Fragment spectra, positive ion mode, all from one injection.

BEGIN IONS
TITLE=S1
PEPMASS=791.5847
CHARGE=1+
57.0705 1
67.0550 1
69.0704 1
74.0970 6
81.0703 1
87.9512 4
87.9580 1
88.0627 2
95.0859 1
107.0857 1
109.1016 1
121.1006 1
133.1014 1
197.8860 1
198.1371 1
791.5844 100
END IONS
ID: Ion formula C41H84NaO12+; adduct and structure open. Another ion of the same compound would help confirm this. RT = 11.1 min

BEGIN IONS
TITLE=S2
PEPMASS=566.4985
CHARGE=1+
57.0342 5 C3H5O+
57.0705 100 C4H9+
58.0739 5
59.0498 68 C3H7O+
69.0705 4
71.0861 100 C5H11+
72.0894 6
83.0861 4
85.1016 58 C6H13+
86.1049 4
97.1016 3
99.1171 10 C7H15+
113.1326 6 C8H17+
117.0911 18 C6H13O2+
127.1482 4
183.2104 4
END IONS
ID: Ion C31H68NO7+, likely [M+NH4]+ of C31H64O7; structure open. (p = 0.82). RT = 11.1 min.
Candidates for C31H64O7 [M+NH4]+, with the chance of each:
- CCCCCCCCCCCCCCCOCC(C)OCC(C)OCC(C)OCC(C)OCCOCCO, p=11%
- CCCCCCCCCCCCCCCCOCC(C)OCC(C)OCC(C)OCCOCCOCCO (in silico), p=7%
- CCCCCCCCCCCCCOCC(C)OCC(C)OCC(C)OCC(C)OCC(C)OCC(C)O (in silico), p=5%
- none of these, p=77%

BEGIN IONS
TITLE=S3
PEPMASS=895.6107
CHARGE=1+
67.0548 23 C5H7+
69.0703 25 C5H9+
71.0861 23 C5H11+
73.0655 28 C4H9O+
74.0970 100
81.0704 43 C6H9+
83.0862 18 C6H11+
93.0702 22 C7H9+
95.0860 50 C7H11+
97.1015 16 C7H13+
107.0859 21 C8H11+
109.1013 32 C8H13+
121.1015 20
133.1010 18
136.0619 17
191.1792 16 C14H23+
216.9209 23
279.2317 43 C18H31O2+
END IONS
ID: Ion C45H92KO14+, likely [M+K]+ of C45H92O14; structure open. Another ion of the same compound would help confirm this. (p = 0.72). RT = 11.2 min

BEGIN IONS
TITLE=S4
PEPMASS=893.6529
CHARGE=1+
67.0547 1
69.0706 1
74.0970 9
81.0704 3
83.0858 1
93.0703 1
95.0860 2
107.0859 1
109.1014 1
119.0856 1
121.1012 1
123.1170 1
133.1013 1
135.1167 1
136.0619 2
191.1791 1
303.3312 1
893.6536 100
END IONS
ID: By mass alone: 119.0856 C9H11+, 109.1014 C8H13+, 107.0859 C8H11+, 95.0860 C7H11+, 93.0703 C7H9+, 83.0858 C6H11+, 81.0704 C6H9+, 67.0547 C5H7+. RT = 11.2 min

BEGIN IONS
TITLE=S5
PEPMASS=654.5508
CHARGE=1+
57.0705 97 C4H9+
58.0739 4
59.0498 32 C3H7O+
69.0705 6 C5H9+
71.0861 100 C5H11+
72.0894 6
74.0970 5
83.0860 6 C6H11+
85.1016 69 C6H13+
86.1049 5
89.0601 26
97.1015 7 C7H13+
99.1171 9 C7H15+
111.1170 4
113.1327 5 C8H17+
117.0912 7 C6H13O2+
133.0859 14
239.1486 4 C10H23O6+
END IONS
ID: Ion C35H76NO9+, likely [M+NH4]+ of C35H72O9; structure open. (p = 0.82). RT = 11.2 min

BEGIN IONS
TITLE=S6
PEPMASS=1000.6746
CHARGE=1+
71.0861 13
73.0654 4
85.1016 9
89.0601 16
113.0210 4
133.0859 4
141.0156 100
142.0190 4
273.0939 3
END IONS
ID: By mass alone: 89.0601 C4H9O2+, 85.1016 C6H13+, 71.0861 C5H11+. Often a marker: 89.0601 (polyethylene glycol unit); isomers are possible. RT = 11.2 min

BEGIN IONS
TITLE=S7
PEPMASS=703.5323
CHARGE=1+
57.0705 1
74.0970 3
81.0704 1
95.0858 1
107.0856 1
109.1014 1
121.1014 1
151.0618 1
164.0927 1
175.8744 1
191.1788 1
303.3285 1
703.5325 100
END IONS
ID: Ion formula C37H76NaO10+; adduct and structure open. Another ion of the same compound would help confirm this. RT = 11.2 min

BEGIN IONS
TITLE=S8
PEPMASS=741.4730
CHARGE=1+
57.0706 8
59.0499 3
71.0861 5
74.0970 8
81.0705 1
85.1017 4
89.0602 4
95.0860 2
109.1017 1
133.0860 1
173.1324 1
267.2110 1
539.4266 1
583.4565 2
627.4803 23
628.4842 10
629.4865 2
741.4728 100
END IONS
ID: By mass alone: 109.1017 C8H13+, 95.0860 C7H11+, 89.0602 C4H9O2+, 85.1017 C6H13+. Often a marker: 89.0602 (polyethylene glycol unit); isomers are possible. RT = 11.2 min

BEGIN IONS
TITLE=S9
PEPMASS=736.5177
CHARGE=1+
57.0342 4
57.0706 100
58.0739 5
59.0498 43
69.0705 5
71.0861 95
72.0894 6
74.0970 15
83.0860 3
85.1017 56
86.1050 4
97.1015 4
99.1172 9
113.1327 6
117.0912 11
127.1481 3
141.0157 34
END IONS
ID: By mass alone: 117.0912 C6H13O2+, 113.1327 C8H17+, 99.1172 C7H15+, 85.1017 C6H13+. RT = 11.2 min

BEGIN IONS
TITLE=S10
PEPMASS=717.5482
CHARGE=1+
57.0705 1 C4H9+
74.0970 1
79.9482 1
81.0705 1 C6H9+
95.0860 1 C7H11+
717.5475 100 C38H78NaO10+ (precursor)
END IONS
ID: Ion C38H78NaO10+, likely [M+Na]+ of C38H78O10; structure open. Class: Organooxygen compounds. Another ion of the same compound would help confirm this. (p = 0.92). RT = 11.3 min

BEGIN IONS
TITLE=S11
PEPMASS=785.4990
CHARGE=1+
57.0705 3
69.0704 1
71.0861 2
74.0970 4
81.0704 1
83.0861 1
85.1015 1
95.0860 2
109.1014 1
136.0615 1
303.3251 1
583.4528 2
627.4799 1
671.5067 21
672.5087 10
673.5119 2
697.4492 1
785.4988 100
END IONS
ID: By mass alone: 95.0860 C7H11+, 85.1015 C6H13+, 81.0704 C6H9+, 71.0861 C5H11+. RT = 11.3 min

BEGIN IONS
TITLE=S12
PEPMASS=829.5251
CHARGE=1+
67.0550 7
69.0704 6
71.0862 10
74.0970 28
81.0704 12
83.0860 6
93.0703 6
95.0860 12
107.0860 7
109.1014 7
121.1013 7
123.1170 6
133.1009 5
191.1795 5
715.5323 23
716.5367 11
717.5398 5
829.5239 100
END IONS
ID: By mass alone: 109.1014 C8H13+, 107.0860 C8H11+, 95.0860 C7H11+, 93.0703 C7H9+, 83.0860 C6H11+, 81.0704 C6H9+, 69.0704 C5H9+. RT = 11.3 min

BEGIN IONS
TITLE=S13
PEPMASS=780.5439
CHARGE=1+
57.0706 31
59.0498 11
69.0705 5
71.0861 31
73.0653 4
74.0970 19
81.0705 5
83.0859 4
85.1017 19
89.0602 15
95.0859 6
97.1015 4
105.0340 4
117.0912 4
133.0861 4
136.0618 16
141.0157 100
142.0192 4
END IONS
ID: By mass alone: 95.0859 C7H11+, 89.0602 C4H9O2+, 85.1017 C6H13+. Often a marker: 89.0602 (polyethylene glycol unit); isomers are possible. RT = 11.3 min

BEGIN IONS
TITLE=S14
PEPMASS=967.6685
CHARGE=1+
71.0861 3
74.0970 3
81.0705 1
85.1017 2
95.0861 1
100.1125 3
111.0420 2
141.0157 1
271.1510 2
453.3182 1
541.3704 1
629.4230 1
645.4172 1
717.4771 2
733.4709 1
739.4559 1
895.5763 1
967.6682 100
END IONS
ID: By mass alone: 100.1125 C6H14N+, 95.0861 C7H11+, 85.1017 C6H13+. RT = 11.3 min

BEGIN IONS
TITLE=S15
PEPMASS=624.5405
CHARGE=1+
57.0342 6 C3H5O+
57.0705 100 C4H9+
58.0739 5
59.0498 74 C3H7O+
69.0705 4 C5H9+
71.0861 98 C5H11+
72.0894 6
83.0860 3
85.1016 61 C6H13+
86.1050 4
97.1015 4
99.1171 9 C7H15+
101.0964 3
113.1326 6 C8H17+
117.0911 19 C6H13O2+
127.1481 4
183.2106 3
END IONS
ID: Best ion formula, uncertain: C34H74NO8+. (p = 0.70). RT = 11.3 min.
Candidates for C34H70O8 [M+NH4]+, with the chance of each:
- CCCCCCCCCCCCCCCOCC(C)OCC(C)OCC(C)OCC(C)OCC(C)OCCOCCO, p=6%
- CCCCCCCCCCCCCOCC(C)OCC(C)OCC(C)OCC(C)OCC(C)OCC(C)OCC(C)O (in silico), p=6%
- CCCCCCCCCCCCCCCCOCC(C)OCC(C)OCC(C)OCC(C)OCCOCCOCCO (in silico), p=5%
- none of these, p=83%

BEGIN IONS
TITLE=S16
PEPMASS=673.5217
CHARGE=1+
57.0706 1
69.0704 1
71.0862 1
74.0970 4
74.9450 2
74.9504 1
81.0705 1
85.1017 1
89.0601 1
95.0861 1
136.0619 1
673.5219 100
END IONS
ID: Ion formula C36H74NaO9+; adduct and structure open. Another ion of the same compound would help confirm this. RT = 11.4 min

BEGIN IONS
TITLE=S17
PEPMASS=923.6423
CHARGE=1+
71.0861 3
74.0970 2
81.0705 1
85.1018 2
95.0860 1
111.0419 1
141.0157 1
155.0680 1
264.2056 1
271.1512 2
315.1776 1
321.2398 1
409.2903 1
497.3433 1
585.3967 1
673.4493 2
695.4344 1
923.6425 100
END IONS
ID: By mass alone: 95.0860 C7H11+, 85.1018 C6H13+. RT = 11.4 min

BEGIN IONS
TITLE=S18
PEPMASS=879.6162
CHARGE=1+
69.0704 1 C5H9+
71.0861 5 C5H11+
74.0970 7
81.0704 2 C6H9+
85.1017 4 C6H13+
95.0858 2 C7H11+
109.1016 1 C8H13+
111.0420 1 C4H8NaO2+
141.0157 2 C4H6NaO4+
155.0692 2
271.1510 2 C12H24NaO5+
337.2342 1
365.2642 1
381.2615 1 C20H38NaO5+
453.3165 2 C33H41O+
541.3699 2
629.4238 1 C32H62NaO10+
879.6162 100 C48H88NaO12+ (precursor)
END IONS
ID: Best ion formula, uncertain: C48H88NaO12+. (p = 0.71). RT = 11.4 min

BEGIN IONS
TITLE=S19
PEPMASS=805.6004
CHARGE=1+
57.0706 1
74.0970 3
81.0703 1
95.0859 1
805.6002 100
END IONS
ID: Ion formula C42H86NaO12+; adduct and structure open. Another ion of the same compound would help confirm this. RT = 11.4 min

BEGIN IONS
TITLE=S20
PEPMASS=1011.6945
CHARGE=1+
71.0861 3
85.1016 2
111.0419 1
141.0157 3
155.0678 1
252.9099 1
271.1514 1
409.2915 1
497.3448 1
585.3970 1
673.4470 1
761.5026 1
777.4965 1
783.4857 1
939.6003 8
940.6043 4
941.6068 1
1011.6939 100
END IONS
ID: By mass alone: 85.1016 C6H13+, 71.0861 C5H11+. RT = 11.4 min

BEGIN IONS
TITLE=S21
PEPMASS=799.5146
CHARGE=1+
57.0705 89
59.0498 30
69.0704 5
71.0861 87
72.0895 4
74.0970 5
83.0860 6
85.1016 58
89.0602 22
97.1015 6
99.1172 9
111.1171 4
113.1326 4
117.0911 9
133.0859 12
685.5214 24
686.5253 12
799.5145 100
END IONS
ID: By mass alone: 117.0911 C6H13O2+, 99.1172 C7H15+, 97.1015 C7H13+, 89.0602 C4H9O2+, 85.1016 C6H13+, 83.0860 C6H11+, 74.0970 C4H12N+, 69.0704 C5H9+. Often a marker: 89.0602 (polyethylene glycol unit); isomers are possible. RT = 11.4 min

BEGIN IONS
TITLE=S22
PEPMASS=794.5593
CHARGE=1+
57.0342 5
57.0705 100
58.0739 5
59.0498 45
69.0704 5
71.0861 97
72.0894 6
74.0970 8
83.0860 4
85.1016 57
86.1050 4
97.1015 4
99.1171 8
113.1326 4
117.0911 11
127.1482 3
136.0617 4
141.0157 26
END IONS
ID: By mass alone: 117.0911 C6H13O2+, 99.1171 C7H15+, 85.1016 C6H13+, 74.0970 C4H12N+, 69.0704 C5H9+. RT = 11.4 min

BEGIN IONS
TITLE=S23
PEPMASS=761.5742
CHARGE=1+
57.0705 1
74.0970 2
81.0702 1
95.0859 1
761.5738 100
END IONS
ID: Ion formula C40H82NaO11+; adduct and structure open. Another ion of the same compound would help confirm this. RT = 11.4 min

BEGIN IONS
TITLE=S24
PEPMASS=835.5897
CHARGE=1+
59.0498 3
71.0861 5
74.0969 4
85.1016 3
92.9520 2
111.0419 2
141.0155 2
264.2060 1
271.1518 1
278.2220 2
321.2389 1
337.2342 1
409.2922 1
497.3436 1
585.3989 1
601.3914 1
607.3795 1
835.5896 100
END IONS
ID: By mass alone: 85.1016 C6H13+, 74.0969 C4H12N+, 71.0861 C5H11+. RT = 11.4 min

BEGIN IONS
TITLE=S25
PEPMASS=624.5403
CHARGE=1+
57.0341 6 C3H5O+
57.0705 100 C4H9+
58.0739 4
59.0498 65 C3H7O+
69.0705 6 C5H9+
71.0861 99 C5H11+
72.0895 6
74.0969 4
83.0861 5 C6H11+
85.1017 63 C6H13+
86.1050 5
89.0601 8
97.1016 5 C7H13+
99.1172 10 C7H15+
111.1171 4
113.1328 5 C8H17+
117.0911 16 C6H13O2+
127.1482 4
END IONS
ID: Best ion formula, uncertain: C34H74NO8+. (p = 0.70). RT = 11.4 min.
Candidates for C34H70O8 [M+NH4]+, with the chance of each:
- CCCCCCCCCCCCCCCOCC(C)OCC(C)OCC(C)OCC(C)OCC(C)OCCOCCO, p=6%
- CCCCCCCCCCCCCOCC(C)OCC(C)OCC(C)OCC(C)OCC(C)OCC(C)OCC(C)O (in silico), p=6%
- CCCCCCCCCCCCCCCCOCC(C)OCC(C)OCC(C)OCC(C)OCCOCCOCCO (in silico), p=5%
- none of these, p=83%

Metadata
Source given for the study: environmental samples
Instrument: Q Exactive HF
Preparation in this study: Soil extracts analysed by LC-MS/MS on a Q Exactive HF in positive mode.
Method: positive mode LC-MS/MS, Q Exactive HF
Setting: forest
Material: forest soil
Project: Tuebingen Forest Soil Meta-Metabolome
